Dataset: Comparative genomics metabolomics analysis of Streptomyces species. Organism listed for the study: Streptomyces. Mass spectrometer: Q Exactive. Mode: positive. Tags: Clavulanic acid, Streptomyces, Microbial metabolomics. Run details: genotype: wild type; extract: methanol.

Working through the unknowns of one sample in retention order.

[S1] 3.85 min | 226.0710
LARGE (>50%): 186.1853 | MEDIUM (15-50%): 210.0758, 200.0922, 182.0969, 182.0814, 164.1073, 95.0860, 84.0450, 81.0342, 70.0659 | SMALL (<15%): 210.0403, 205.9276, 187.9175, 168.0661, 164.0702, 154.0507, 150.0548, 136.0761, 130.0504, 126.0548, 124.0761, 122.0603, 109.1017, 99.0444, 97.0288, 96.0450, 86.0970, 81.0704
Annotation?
Best ion formula, uncertain: C10H12NO5+.

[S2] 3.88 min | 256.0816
LARGE (>50%): 240.0869, 115.0394 [C5H7O3+ loss of C6H7NO3], 98.0605 [C5H8NO+ loss of C6H6O5] | MEDIUM (15-50%): 235.0132, 217.0020, 194.0811 [C10H12NO3+ loss of CH2O3], 184.0967 [C9H14NO3+ loss of C2O3], 180.0656 [C9H10NO3+ loss of C2H4O3], 168.0657 [C8H10NO3+ loss of C3H4O3], 166.0865 [C9H12NO2+ loss of C2H2O4], 161.0444 [C6H9O5+ loss of C5H5NO], 145.9745, 138.0547 [C7H8NO2+ loss of C4H6O4], 129.9799, 117.9801, 114.0551 [C5H8NO2+ loss of C6H6O4], 104.9849, 102.9694, 101.0238 [C4H5O3+ loss of C7H9NO3], 97.0290 [C5H5O2+ loss of C6H9NO4], 96.0451 [C5H6NO+ loss of C6H8O5], 84.0449 [C4H6NO+ loss of C7H8O5], 70.0659 [C4H8N+ loss of C7H6O6] | SMALL (<15%): 147.0441 [C9H7O2+ loss of C2H7NO4], 127.9646, 114.9563, 111.0445 [C6H7O2+ loss of C5H7NO4], 87.0445 [C4H7O2+ loss of C7H7NO4]
Which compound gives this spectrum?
Best ion formula, uncertain: C11H14NO6+. Estimated probability 0.87.
Ranked candidates for C11H13NO6 [M+H]+: Diroximel, COC(=O)C=CC(=O)OCCN1C(=O)CCC1=O (0.25); ribosylnicotinic acid, O=C([O-])c1ccc[n+](C2OC(CO)C(O)C2O)c1 (0.15); not listed (0.60)

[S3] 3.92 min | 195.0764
LARGE (>50%): 125.0712 [C6H9N2O+ loss of C3H2O2] | MEDIUM (15-50%): 195.0771 [C9H11N2O3+ (precursor)], 106.9988 | SMALL (<15%): 153.0659 [C7H9N2O2+ loss of C2H2O], 147.0586, 136.0476, 124.0252, 118.0324, 105.0374, 78.9677, 70.0658 [C4H8N+ loss of C5H3NO3]
Identity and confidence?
Tentatively O=C(O)CC1NC(=O)C2CCCN2C1=O or a related isomer (C9H12N2O4, [M+H-H2O]+). This scan alone may not settle the call. Estimated probability 0.55.
Ranked candidates for C9H12N2O4 [M+H-H2O]+: O=C(O)CC1NC(=O)C2CCCN2C1=O (0.55); not listed (0.45)

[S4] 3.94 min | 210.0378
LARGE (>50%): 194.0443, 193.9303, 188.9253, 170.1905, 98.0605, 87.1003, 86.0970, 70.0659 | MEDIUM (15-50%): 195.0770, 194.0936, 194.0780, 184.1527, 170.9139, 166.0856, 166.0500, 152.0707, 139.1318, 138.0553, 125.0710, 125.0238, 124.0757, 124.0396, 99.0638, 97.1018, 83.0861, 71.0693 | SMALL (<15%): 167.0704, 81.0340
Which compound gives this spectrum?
Fragments with one fitting formula: 138.0553 C7H8NO2+, 125.0238 C6H5O3+, 124.0396 C6H6NO2+, 98.0605 C5H8NO+, 81.0340 C5H5O+, 70.0659 C4H8N+. No confident formula. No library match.

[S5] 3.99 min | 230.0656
LARGE (>50%): 230.0656 [C9H12NO6+ (precursor)], 98.0605 [C5H8NO+ loss of C4H4O5] | MEDIUM (15-50%): 194.0448 [C9H8NO4+ loss of 2 H2O], 166.0863, 116.0345 [C4H6NO3+ loss of C5H6O3], 86.0606 [C4H8NO+ loss of C5H4O5], 70.0658 [C4H8N+ loss of C5H4O6], 70.0294 [C3H4NO+ loss of C6H8O5] | SMALL (<15%): 212.0909, 212.0533, 184.0951, 184.0602 [C8H10NO4+ loss of CH2O2], 174.0761 [C7H12NO4+ loss of C2O2], 166.0480, 156.0658 [C7H10NO3+ loss of C2H2O3], 138.0547 [C7H8NO2+ loss of C2H4O4], 138.0217, 128.0704 [C6H10NO2+ loss of C3H2O4], 124.0761 [C7H10NO+ loss of C2H2O5], 124.0394 [C6H6NO2+ loss of C3H6O4], 117.0549 [C5H9O3+ loss of C4H3NO3], 110.0602 [C6H8NO+ loss of C3H4O5], 99.0444 [C5H7O2+ loss of C4H5NO4], 97.0290 [C5H5O2+ loss of C4H7NO4], 87.0444 [C4H7O2+ loss of C5H5NO4], 84.0449 [C4H6NO+ loss of C5H6O5], 82.0656 [C5H8N+ loss of C4H4O6], 81.0341 [C5H5O+ loss of C4H7NO5]
Annotation?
C9H12NO6+; most likely C9H11NO6 as [M+H]+. No structure assigned. This scan alone may not settle the call. Estimated probability 0.78.
Ranked candidates for C9H11NO6 [M+H]+: Showdomycin, O=C1C=C(C2OC(CO)C(O)C2O)C(=O)N1 (0.38); COC1=CC(=O)NC(=O)C1(O)CC(=O)CO (in silico) (0.03); not listed (0.59)

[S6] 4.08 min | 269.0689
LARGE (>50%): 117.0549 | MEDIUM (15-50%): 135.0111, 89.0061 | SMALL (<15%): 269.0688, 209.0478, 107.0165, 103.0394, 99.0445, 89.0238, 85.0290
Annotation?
Mass differences fit C6H12O6 to 89.0061. Tentative formulas, best first: C9H17O7S+ (score 0.77, explains 89%); C11H14N2O4P+ (score 0.15, explains 78%). Assuming C9H17O7S+: fragments: 209.0478 C7H13O5S+, 135.0111 C4H7O3S+, 117.0549 C5H9O3+, 107.0165 C3H7O2S+, 103.0394 C4H7O3+, 99.0445 C5H7O2+, 89.0238 C3H5O3+, 89.0061 C3H5OS+, 85.0290 C4H5O2+. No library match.

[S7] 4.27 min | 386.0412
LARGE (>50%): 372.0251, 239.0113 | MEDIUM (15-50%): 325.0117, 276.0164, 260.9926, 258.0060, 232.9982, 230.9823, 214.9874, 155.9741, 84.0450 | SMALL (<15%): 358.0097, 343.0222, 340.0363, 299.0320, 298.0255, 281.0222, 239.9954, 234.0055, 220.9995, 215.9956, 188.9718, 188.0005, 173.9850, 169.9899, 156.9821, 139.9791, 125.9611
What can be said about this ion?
Mass differences fit C2H4 to 358.0097. Fragments with one fitting formula: 84.0450 C4H6NO+. No confident formula. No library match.

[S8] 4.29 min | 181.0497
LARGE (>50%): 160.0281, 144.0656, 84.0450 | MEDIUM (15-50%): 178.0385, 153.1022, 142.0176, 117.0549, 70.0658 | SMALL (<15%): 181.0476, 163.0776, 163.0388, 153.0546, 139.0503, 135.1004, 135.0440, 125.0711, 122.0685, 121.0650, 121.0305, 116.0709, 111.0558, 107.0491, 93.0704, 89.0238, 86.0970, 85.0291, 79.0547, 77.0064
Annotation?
Fragments with one fitting formula: 153.0546 C8H9O3+, 139.0503 C6H7N2O2+, 121.0650 C8H9O+, 117.0549 C5H9O3+, 116.0709 C5H10NO2+, 111.0558 C5H7N2O+, 107.0491 C7H7O+, 85.0291 C4H5O2+, 79.0547 C6H7+. No confident formula. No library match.

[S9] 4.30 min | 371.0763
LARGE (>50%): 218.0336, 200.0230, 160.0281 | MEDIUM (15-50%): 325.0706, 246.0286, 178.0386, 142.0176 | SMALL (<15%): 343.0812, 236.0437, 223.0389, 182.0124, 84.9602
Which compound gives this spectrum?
Mass differences fit CO to 343.0812, CH2O2 to 325.0706. No confident formula. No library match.

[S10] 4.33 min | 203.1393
LARGE (>50%): 86.0970 [C5H12N+ loss of C4H7NO3] | SMALL (<15%): 132.1021 [C6H14NO2+ loss of C3H5NO], 72.0815 [C4H10N+ loss of C5H9NO3]
Identity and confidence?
C9H19N2O3+; most likely C9H18N2O3 as [M+H]+. No structure assigned. Likely class: Carboxylic acids and derivatives. Estimated probability 0.88.
Ranked candidates for C9H18N2O3 [M+H]+: Ala-Ile, CCC(C)C(NC(=O)C(C)N)C(=O)O (0.29); Leu-ala, CC(C)CC(N)C(=O)NC(C)C(=O)O (0.11); Ala-Leu, CC(C)CC(NC(=O)C(C)N)C(=O)O (0.07); not listed (0.53)

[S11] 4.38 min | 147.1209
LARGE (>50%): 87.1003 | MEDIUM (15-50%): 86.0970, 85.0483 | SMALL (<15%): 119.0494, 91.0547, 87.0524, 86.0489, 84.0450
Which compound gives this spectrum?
Ion formula C7H16NO2+; adduct and structure open. The selected precursor is its M+1 isotope peak.

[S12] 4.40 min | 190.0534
LARGE (>50%): 98.0605 [C5H8NO+ loss of C2H4O2S] | MEDIUM (15-50%): 144.1020, 98.0969 [C6H12N+ loss of CO3S] | SMALL (<15%): 190.0518 [C7H12NO3S+ (precursor)], 172.0756, 160.0284, 149.0268 [C5H9O3S+ loss of C2H3N], 148.0426 [C5H10NO2S+ loss of C2H2O], 144.0658 [C6H10NO3+ loss of CH2S], 120.0810, 100.0397 [C4H6NO2+ loss of C3H6OS], 84.0450 [C4H6NO+ loss of C3H6O2S]
What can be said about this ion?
C7H12NO3S+; most likely C7H11NO3S as [M+H]+. No structure assigned. Estimated probability 0.82.

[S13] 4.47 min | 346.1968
LARGE (>50%): 185.1649 [C10H21N2O+ loss of C5H7NO5], 86.0970 [C5H12N+] | MEDIUM (15-50%): 213.1598 [C11H21N2O2+ loss of C4H7NO4], 72.0815 [C4H10N+] | SMALL (<15%): 233.1134 [C9H17N2O5+ loss of C6H11NO]
Best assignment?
C15H28N3O6+; most likely C15H27N3O6 as [M+H]+. No structure assigned. Likely class: Polypeptides. Estimated probability 0.97.
Ranked candidates for C15H27N3O6 [M+H]+: Leu-Val-Asp, CC(C)CC(N)C(=O)NC(C(=O)NC(CC(=O)O)C(=O)O)C(C)C (0.30); Ile-Val-Asp, CCC(C)C(N)C(=O)NC(C(=O)NC(CC(=O)O)C(=O)O)C(C)C (0.10); not listed (0.60)

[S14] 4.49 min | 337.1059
LARGE (>50%): 190.0533 [C7H12NO3S+ loss of C5H9NO4], 98.0605 [C5H8NO+] | SMALL (<15%): 273.1086 [C11H17N2O6+ loss of CH4OS], 162.0584 [C6H12NO2S+ loss of C6H9NO5], 148.0603 [C5H10NO4+ loss of C7H11NO3S], 148.0425 [C5H10NO2S+ loss of C7H11NO5], 144.0656 [C6H10NO3+ loss of C6H11NO4S], 130.0500 [C5H8NO3+], 84.0450 [C4H6NO+]
What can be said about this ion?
C12H21N2O7S+; most likely C12H20N2O7S as [M+H]+. No structure assigned. Likely class: Carboxylic acids and derivatives. This scan alone may not settle the call. Estimated probability 0.90.
Ranked candidates for C12H20N2O7S [M+H]+: NC(CCCC(=O)NC(CSCCC(=O)O)C(=O)O)C(=O)O (in silico) (0.16); not listed (0.84)

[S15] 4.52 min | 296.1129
LARGE (>50%): 296.1139 [C14H18NO6+ (precursor)], 101.0238 [C4H5O3+ loss of C10H13NO3], 73.0655 [C4H9O+] | MEDIUM (15-50%): 232.0815 [C9H14NO6+ loss of C5H4], 144.0656 [C6H10NO3+ loss of C8H8O3] | SMALL (<15%): 278.0694, 250.0536, 236.0622, 224.0556 [C10H10NO5+ loss of C4H8O], 214.0710 [C9H12NO5+ loss of C5H6O], 206.0640, 196.0614 [C9H10NO4+ loss of C5H8O2], 173.0809 [C8H13O4+ loss of C6H5NO2], 172.0607 [C7H10NO4+ loss of C7H8O2], 164.0903, 163.0864, 124.0398 [C6H6NO2+ loss of C8H12O4], 119.0341 [C4H7O4+ loss of C10H11NO2], 102.0557 [C4H8NO2+ loss of C10H10O4], 98.0608 [C5H8NO+ loss of C9H10O5]
Which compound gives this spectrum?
C14H18NO6+; most likely C14H17NO6 as [M+H]+. No structure assigned. Estimated probability 0.84.
